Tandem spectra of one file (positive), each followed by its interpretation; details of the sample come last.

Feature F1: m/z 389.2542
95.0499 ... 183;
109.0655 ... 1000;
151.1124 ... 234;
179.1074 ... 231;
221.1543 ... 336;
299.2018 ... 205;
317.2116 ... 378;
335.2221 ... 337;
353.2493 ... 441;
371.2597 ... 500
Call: Losses from the precursor: 3 H2O to 335.2221. Small ions: 109.0655 C7H9O+, 95.0499 C6H7O+. No confident formula. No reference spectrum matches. RT 15.0 min.

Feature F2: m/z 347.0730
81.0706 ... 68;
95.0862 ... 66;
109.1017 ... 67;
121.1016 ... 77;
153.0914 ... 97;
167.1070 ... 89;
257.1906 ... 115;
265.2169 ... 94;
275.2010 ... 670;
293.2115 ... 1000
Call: Small ions: 121.1016 C9H13+, 109.1017 C8H13+, 95.0862 C7H11+, 81.0706 C6H9+. No confident formula. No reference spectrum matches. RT 15.0 min.

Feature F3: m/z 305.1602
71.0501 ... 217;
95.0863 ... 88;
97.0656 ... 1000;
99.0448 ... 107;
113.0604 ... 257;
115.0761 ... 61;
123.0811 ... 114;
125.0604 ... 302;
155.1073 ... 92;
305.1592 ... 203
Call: Tentative composition C14H25O7+. Estimated probability 0.63. RT 15.0 min.
Peaks:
- m/z 71.0501 C4H7O+
- m/z 95.0863 C7H11+
- m/z 97.0656 C6H9O+
- m/z 99.0448 C5H7O2+
- m/z 113.0604 C6H9O2+
- m/z 115.0761 C6H11O2+
- m/z 123.0811 C8H11O+
- m/z 125.0604 C7H9O2+
- m/z 155.1073 C9H15O2+
- m/z 305.1592 C14H25O7+ (precursor)

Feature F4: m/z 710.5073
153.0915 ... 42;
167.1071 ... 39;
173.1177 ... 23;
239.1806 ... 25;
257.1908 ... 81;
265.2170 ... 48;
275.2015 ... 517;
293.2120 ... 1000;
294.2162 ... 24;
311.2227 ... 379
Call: Tentatively the lipid FA 18:1;O4 (C18H34O6, [2M+NH4]+). This ion alone may not settle the call. Estimated probability 0.80. RT 15.0 min.
Peaks:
- m/z 153.0915 C9H13O2+
- m/z 257.1908 C18H25O+
- m/z 265.2170 C17H29O2+
- m/z 275.2015 C18H27O2+
- m/z 293.2120 C18H29O3+
- m/z 311.2227 C18H31O4+

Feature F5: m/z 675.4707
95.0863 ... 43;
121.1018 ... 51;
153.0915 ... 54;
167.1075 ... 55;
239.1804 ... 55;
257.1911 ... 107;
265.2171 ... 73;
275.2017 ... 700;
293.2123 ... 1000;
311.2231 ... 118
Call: Tentative composition C36H67O11+. This ion alone may not settle the call. Estimated probability 0.87. RT 15.0 min.
Peaks:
- m/z 95.0863 C7H11+
- m/z 121.1018 C9H13+
- m/z 153.0915 C9H13O2+
- m/z 167.1075 C10H15O2+
- m/z 239.1804 C18H23+
- m/z 257.1911 C18H25O+
- m/z 265.2171 C17H29O2+
- m/z 275.2017 C18H27O2+
- m/z 293.2123 C18H29O3+
- m/z 311.2231 C18H31O4+

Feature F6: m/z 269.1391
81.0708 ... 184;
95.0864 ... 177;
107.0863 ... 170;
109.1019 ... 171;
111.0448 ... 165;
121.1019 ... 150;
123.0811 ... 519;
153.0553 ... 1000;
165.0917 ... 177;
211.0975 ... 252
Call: Ion C14H21O5+, likely [M+H]+ of C14H20O5; structure open. Estimated probability 0.82. RT 15.0 min.
Peaks:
- m/z 81.0708 C6H9+
- m/z 95.0864 C7H11+
- m/z 107.0863 C8H11+
- m/z 109.1019 C8H13+
- m/z 111.0448 C6H7O2+
- m/z 121.1019 C9H13+
- m/z 123.0811 C8H11O+
- m/z 153.0553 C8H9O3+
- m/z 165.0917 C10H13O2+
- m/z 211.0975 C11H15O4+ (loss of C3H6O)

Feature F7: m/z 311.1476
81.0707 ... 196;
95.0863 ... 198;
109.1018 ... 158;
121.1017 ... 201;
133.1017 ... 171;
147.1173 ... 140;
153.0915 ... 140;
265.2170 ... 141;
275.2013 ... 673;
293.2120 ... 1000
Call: Tentative composition C14H24NaO6+. This ion alone may not settle the call. Some main peaks are unassigned, so the spectrum may be mixed. RT 15.1 min.

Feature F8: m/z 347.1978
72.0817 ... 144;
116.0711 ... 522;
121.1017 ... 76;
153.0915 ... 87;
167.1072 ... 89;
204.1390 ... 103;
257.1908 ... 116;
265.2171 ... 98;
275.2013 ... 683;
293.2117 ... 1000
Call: Ion C19H27N2O4+, likely [M+H]+ of C19H26N2O4; structure open. Likely class: Carboxylic acids and derivatives. Estimated probability 0.93. RT 15.1 min.
Peaks:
- m/z 72.0817 C4H10N+
- m/z 116.0711 C5H10NO2+
- m/z 121.1017 C9H13+
- m/z 153.0915 C9H13O2+
- m/z 167.1072 C10H15O2+
- m/z 204.1390 C13H18NO+
- m/z 257.1908 C18H25O+ (loss of CH2N2O3)
- m/z 275.2013 C18H27O2+ (loss of CN2O2)
Ranked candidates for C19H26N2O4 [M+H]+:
- CC(C)C(NC(=O)CCc1ccccc1)C(=O)N1CCCC1C(=O)O: 0.24
- not listed: 0.76

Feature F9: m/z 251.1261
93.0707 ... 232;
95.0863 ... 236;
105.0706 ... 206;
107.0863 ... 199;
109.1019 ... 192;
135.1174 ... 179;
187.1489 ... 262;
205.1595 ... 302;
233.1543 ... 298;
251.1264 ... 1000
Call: Ion C12H20NaO4+, likely [M+Na]+ of C12H20O4; structure open. Estimated probability 0.72. RT 15.1 min.
Peaks:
- m/z 93.0707 C7H9+
- m/z 95.0863 C7H11+
- m/z 105.0706 C8H9+
- m/z 107.0863 C8H11+
- m/z 109.1019 C8H13+
- m/z 135.1174 C10H15+
- m/z 251.1264 C12H20NaO4+ (precursor)

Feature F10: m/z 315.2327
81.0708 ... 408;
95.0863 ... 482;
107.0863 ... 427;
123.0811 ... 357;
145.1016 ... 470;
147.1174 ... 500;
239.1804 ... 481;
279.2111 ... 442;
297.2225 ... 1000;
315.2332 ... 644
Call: Losses from the precursor: H2O to 297.2225, 2 H2O to 279.2111. Small ions: 147.1174 C11H15+, 145.1016 C11H13+, 123.0811 C8H11O+, 107.0863 C8H11+, 95.0863 C7H11+, 81.0708 C6H9+. No confident formula. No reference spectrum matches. RT 15.1 min.

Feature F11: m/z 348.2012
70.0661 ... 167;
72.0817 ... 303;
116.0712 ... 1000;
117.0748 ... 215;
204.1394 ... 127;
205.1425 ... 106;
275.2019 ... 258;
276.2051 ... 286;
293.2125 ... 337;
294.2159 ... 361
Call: Ion C19H27N2O4+, likely [M+H]+ of C19H26N2O4; structure open. Likely class: Carboxylic acids and derivatives. The selected precursor is its M+1 isotope peak. Estimated probability 0.78. RT 15.1 min.

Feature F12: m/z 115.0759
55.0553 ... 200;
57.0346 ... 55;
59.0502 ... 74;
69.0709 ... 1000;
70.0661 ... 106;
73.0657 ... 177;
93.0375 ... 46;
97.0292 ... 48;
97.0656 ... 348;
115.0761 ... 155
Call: Losses from the precursor: H2O to 97.0656, C2H2O to 73.0657, CH2O2 to 69.0709, C2H4O2 to 55.0553. Small ions: 97.0656 C6H9O+, 73.0657 C4H9O+, 70.0661 C4H8N+, 69.0709 C5H9+, 59.0502 C3H7O+, 57.0346 C3H5O+, 55.0553 C4H7+. No confident formula. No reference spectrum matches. RT 15.2 min.

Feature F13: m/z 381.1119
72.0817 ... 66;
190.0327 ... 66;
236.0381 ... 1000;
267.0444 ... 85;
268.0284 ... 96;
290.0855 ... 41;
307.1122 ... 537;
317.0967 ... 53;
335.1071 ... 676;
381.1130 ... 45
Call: Ion C17H21N2O6S+, likely [M+H]+ of C17H20N2O6S; structure open. Likely class: Carboxylic acids and derivatives. Estimated probability 0.85. RT 15.2 min.
Peaks:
- m/z 72.0817 C4H10N+
- m/z 190.0327 C10H8NOS+
- m/z 236.0381 C11H10NO3S+
- m/z 267.0444 C11H11N2O4S+
- m/z 268.0284 C11H10NO5S+
- m/z 290.0855 C15H16NO3S+ (loss of C2H5NO3)
- m/z 307.1122 C15H19N2O3S+ (loss of C2H2O3)
- m/z 317.0967 C16H17N2O3S+ (loss of CH2O2 + H2O)
- m/z 335.1071 C16H19N2O4S+ (loss of CH2O2)
- m/z 381.1130 C17H21N2O6S+ (precursor)

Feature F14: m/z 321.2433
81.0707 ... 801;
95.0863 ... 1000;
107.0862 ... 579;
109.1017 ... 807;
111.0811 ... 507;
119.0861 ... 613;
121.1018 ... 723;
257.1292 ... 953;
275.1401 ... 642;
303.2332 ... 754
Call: Ion C20H33O3+, likely [M+H]+ of C20H32O3; structure open. Estimated probability 0.84. RT 15.3 min.
Peaks:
- m/z 81.0707 C6H9+
- m/z 95.0863 C7H11+
- m/z 107.0862 C8H11+
- m/z 109.1017 C8H13+
- m/z 111.0811 C7H11O+
- m/z 119.0861 C9H11+
- m/z 121.1018 C9H13+
- m/z 303.2332 C20H31O2+ (loss of H2O)

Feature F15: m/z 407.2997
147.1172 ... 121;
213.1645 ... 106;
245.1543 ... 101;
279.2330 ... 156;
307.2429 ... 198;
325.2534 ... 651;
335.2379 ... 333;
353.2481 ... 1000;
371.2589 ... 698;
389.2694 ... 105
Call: [M+NH4]+ of C24H36O4; best candidate, uncertain: 3,12-Diketocholanic acid, CC(CCC(=O)O)C1CCC2C3CCC4CC(=O)CCC4(C)C3CC(=O)C12C. Likely class: Steroids and steroid derivatives. The selected precursor is its M+1 isotope peak. Estimated probability 0.50. RT 15.3 min.

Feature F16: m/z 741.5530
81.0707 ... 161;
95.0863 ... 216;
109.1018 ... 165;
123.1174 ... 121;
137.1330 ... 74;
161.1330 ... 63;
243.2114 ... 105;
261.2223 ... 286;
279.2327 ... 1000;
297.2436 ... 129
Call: Tentative composition C42H77O10+. Estimated probability 0.56. RT 15.3 min.
Peaks:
- m/z 81.0707 C6H9+
- m/z 95.0863 C7H11+
- m/z 109.1018 C8H13+
- m/z 123.1174 C9H15+
- m/z 137.1330 C10H17+
- m/z 161.1330 C12H17+
- m/z 243.2114 C18H27+
- m/z 261.2223 C18H29O+
- m/z 279.2327 C18H31O2+
- m/z 297.2436 C18H33O3+

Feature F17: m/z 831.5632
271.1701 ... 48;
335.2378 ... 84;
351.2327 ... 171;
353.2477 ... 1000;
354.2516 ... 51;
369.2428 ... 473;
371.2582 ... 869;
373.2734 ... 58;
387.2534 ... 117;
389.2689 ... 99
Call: Tentative composition C48H79O11+. This ion alone may not settle the call. RT 15.3 min.

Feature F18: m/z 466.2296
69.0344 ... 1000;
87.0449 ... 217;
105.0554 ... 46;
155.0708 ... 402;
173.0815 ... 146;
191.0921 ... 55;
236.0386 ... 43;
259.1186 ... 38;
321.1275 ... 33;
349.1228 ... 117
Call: [M+NH4]+ of C20H32O11; best candidate, uncertain: CC(O)CC(=O)OC(C)CC(=O)OC(C)CC(=O)OC(C)CC(=O)OC(C)CC(=O)O. Likely class: Carboxylic acids and derivatives. Estimated probability 0.67. RT 15.3 min.
Peaks:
- m/z 69.0344 C4H5O+
- m/z 87.0449 C4H7O2+
- m/z 105.0554 C4H9O3+
- m/z 155.0708 C8H11O3+
- m/z 173.0815 C8H13O4+
- m/z 191.0921 C8H15O5+
Ranked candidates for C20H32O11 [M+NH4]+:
- CC(O)CC(=O)OC(C)CC(=O)OC(C)CC(=O)OC(C)CC(=O)OC(C)CC(=O)O: 0.67
- not listed: 0.33

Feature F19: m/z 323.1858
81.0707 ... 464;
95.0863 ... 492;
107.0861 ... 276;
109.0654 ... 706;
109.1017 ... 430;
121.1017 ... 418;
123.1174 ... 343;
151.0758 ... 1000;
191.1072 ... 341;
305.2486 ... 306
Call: Ion C18H27O5+, likely [M+H]+ of C18H26O5; structure open. Estimated probability 0.84. RT 15.3 min.
Peaks:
- m/z 81.0707 C6H9+
- m/z 95.0863 C7H11+
- m/z 107.0861 C8H11+
- m/z 109.0654 C7H9O+
- m/z 109.1017 C8H13+
- m/z 121.1017 C9H13+
- m/z 123.1174 C9H15+
- m/z 151.0758 C9H11O2+
- m/z 191.1072 C12H15O2+

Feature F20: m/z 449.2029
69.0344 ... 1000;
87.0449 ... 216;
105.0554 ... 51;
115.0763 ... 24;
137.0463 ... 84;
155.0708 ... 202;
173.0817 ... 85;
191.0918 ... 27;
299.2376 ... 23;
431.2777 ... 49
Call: [M+H]+ of C20H32O11; a weak lead is CC(O)CC(=O)OC(C)CC(=O)OC(C)CC(=O)OC(C)CC(=O)OC(C)CC(=O)O or something close to it. Likely class: Carboxylic acids and derivatives. Estimated probability 0.52. RT 15.3 min.
Peaks:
- m/z 69.0344 C4H5O+
- m/z 87.0449 C4H7O2+
- m/z 105.0554 C4H9O3+
- m/z 155.0708 C8H11O3+
- m/z 173.0817 C8H13O4+
Ranked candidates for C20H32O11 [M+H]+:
- CC(O)CC(=O)OC(C)CC(=O)OC(C)CC(=O)OC(C)CC(=O)OC(C)CC(=O)O: 0.44
- not listed: 0.56

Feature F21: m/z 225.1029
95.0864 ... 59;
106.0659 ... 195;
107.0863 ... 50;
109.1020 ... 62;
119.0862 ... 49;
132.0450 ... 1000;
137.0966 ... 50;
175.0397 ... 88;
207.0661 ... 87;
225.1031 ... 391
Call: Tentative composition C14H13N2O+. Estimated probability 0.59. RT 15.3 min.
Peaks:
- m/z 106.0659 C7H8N+
- m/z 132.0450 C8H6NO+ (loss of C6H7N)
- m/z 225.1031 C14H13N2O+ (precursor)

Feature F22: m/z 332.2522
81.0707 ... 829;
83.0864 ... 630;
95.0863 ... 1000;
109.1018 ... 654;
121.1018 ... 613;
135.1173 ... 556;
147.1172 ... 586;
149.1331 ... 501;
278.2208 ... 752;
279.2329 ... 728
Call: Losses from the precursor: 3 H2O to 278.2208. Small ions: 121.1018 C9H13+, 109.1018 C8H13+, 95.0863 C7H11+, 83.0864 C6H11+, 81.0707 C6H9+. No confident formula. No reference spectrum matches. RT 15.3 min.

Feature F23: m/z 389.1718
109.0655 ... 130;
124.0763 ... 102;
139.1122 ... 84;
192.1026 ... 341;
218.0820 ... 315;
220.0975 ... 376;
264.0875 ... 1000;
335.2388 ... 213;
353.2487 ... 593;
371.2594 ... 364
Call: Ion C20H25N2O6+, likely [M+H]+ of C20H24N2O6; structure open. Estimated probability 0.74. RT 15.4 min.
Peaks:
- m/z 109.0655 C7H9O+
- m/z 124.0763 C7H10NO+
- m/z 139.1122 C9H15O+
- m/z 192.1026 C11H14NO2+
- m/z 218.0820 C12H12NO3+
- m/z 220.0975 C12H14NO3+
- m/z 264.0875 C13H14NO5+

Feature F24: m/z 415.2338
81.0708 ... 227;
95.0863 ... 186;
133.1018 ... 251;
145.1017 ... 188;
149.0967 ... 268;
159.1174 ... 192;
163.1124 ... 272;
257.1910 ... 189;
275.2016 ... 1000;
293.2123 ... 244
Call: Ion C21H35O8+, likely [M+H]+ of C21H34O8; structure open. Estimated probability 0.78. RT 15.4 min.
Peaks:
- m/z 81.0708 C6H9+
- m/z 95.0863 C7H11+
- m/z 133.1018 C10H13+
- m/z 145.1017 C11H13+
- m/z 149.0967 C10H13O+
- m/z 159.1174 C12H15+
- m/z 163.1124 C11H15O+
- m/z 257.1910 C18H25O+
- m/z 275.2016 C18H27O2+
- m/z 293.2123 C18H29O3+

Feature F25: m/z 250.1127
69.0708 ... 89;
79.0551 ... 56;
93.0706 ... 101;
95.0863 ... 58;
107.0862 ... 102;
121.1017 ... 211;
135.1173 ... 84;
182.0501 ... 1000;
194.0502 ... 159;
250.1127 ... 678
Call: [M+H]+ of C11H15N5S; a weak lead is N-(3-methylbut-2-enyl)-2-methylsulfanyl-7H-purin-6-amine, CSc1nc(NCC=C(C)C)c2[nH]cnc2n1 or something close to it. Estimated probability 0.50. RT 15.6 min.
Peaks:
- m/z 69.0708 C5H9+
- m/z 79.0551 C6H7+
- m/z 93.0706 C7H9+
- m/z 95.0863 C7H11+
- m/z 107.0862 C8H11+
- m/z 182.0501 C6H8N5S+ (loss of C5H8)
- m/z 194.0502 C7H8N5S+ (loss of C4H8)
- m/z 250.1127 C11H16N5S+ (precursor)
Ranked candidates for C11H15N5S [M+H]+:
- N-(3-methylbut-2-enyl)-2-methylsulfanyl-7H-purin-6-amine, CSc1nc(NCC=C(C)C)c2[nH]cnc2n1: 0.41
- not listed: 0.59

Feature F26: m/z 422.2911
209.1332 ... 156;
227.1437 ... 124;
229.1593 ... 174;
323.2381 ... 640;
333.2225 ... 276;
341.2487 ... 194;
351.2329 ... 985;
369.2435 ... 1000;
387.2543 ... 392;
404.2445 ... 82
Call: [M+NH4]+ of C24H36O5; a weak lead is 3a-7,12-diketo-cholanic-acid, CC(CCC(=O)O)C1CCC2C3C(=O)CC4CC(O)CCC4(C)C3CC(=O)C12C or something close to it. Likely class: Steroids and steroid derivatives. Estimated probability 0.64. RT 15.6 min.
Peaks:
- m/z 209.1332 C16H17+
- m/z 227.1437 C16H19O+
- m/z 229.1593 C16H21O+
- m/z 323.2381 C23H31O+ (loss of CH9NO4)
- m/z 333.2225 C24H29O+ (loss of H11NO4)
- m/z 341.2487 C23H33O2+ (loss of CH7NO3)
- m/z 351.2329 C24H31O2+ (loss of H9NO3)
- m/z 369.2435 C24H33O3+ (loss of 2 H2O + NH3)
- m/z 387.2543 C24H35O4+ (loss of H2O + NH3)
Ranked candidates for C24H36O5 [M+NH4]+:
- 3a-7,12-diketo-cholanic-acid, CC(CCC(=O)O)C1CCC2C3C(=O)CC4CC(O)CCC4(C)C3CC(=O)C12C: 0.33
- 3alpha-Hydroxy-1,7-dioxo-5beta-cholan-24-oic Acid, CC(CCC(=O)O)C1CCC2C3C(=O)CC4CC(O)CC(=O)C4(C)C3CCC12C: 0.05
- CC(CCC(=O)O)C1CCC2C3CC(=O)C4CC(=O)CCC4(C)C3CC(O)C12C: 0.03
- not listed: 0.59

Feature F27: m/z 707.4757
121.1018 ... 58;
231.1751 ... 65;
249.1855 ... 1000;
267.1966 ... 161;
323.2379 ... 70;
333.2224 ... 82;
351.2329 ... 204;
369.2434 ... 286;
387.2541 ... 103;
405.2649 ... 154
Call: Candidate ion formulas, none certain: C40H67O10+ 0.68. The first would be C40H66O10 as [M+H]+. Assuming C40H67O10+: fragment formulas: 405.2649 C24H37O5+, 387.2541 C24H35O4+, 369.2434 C24H33O3+, 351.2329 C24H31O2+, 333.2224 C24H29O+, 323.2379 C23H31O+, 267.1966 C16H27O3+, 249.1855 C16H25O2+, 231.1751 C16H23O+, 121.1018 C9H13+. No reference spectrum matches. RT 15.6 min.

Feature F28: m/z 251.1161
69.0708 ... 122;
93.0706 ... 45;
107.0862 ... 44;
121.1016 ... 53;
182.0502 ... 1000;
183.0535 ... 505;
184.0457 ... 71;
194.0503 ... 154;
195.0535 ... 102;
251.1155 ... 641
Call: Tentative composition C11H16N5S+. The selected precursor is its M+1 isotope peak. Estimated probability 0.70. RT 15.6 min.

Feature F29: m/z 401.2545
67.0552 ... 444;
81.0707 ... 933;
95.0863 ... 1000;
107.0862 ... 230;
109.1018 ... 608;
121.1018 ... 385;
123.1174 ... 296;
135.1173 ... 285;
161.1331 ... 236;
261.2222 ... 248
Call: Ion C21H37O7+, likely [M+H]+ of C21H36O7; structure open. Estimated probability 0.72. RT 15.6 min.
Peaks:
- m/z 67.0552 C5H7+
- m/z 81.0707 C6H9+
- m/z 95.0863 C7H11+
- m/z 107.0862 C8H11+
- m/z 109.1018 C8H13+
- m/z 121.1018 C9H13+
- m/z 123.1174 C9H15+
- m/z 135.1173 C10H15+
- m/z 161.1331 C12H17+
- m/z 261.2222 C18H29O+

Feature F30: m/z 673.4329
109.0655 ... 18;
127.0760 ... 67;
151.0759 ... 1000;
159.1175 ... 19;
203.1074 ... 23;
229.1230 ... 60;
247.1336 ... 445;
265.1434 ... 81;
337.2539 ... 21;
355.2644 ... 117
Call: Tentative composition C37H62NaO9+. This ion alone may not settle the call. Estimated probability 0.64. RT 15.7 min.
Peaks:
- m/z 127.0760 C7H11O2+
- m/z 151.0759 C9H11O2+
- m/z 229.1230 C15H17O2+
- m/z 247.1336 C15H19O3+
- m/z 265.1434 C13H22NaO4+

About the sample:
Sample origin: Mus musculus
MS platform: Q-Exactive
Study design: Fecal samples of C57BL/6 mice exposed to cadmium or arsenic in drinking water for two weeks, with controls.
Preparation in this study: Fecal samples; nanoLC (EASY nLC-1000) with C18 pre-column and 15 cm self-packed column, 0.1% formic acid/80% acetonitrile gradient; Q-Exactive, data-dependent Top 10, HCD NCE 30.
Method: nanoLC Q-Exactive positive DDA
Material: feces
Strain: C57BL/6
Medium: drinking water
Time: 2 weeks exposure
Data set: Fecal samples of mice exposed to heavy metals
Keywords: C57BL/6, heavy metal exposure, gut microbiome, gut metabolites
